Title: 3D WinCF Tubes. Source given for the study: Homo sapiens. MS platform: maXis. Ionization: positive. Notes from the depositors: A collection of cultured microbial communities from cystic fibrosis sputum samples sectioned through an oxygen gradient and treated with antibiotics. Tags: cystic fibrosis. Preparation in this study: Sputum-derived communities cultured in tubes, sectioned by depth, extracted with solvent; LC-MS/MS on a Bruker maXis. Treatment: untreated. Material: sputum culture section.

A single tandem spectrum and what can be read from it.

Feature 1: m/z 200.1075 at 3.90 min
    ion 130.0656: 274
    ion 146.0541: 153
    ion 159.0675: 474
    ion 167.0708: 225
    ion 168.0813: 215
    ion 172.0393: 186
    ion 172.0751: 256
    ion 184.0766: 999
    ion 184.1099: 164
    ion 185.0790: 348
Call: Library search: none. No formula scored well. Neutral losses: C2H4 to 172.0751, CH4O to 168.0813. Small ions: 130.0656 C9H8N+.
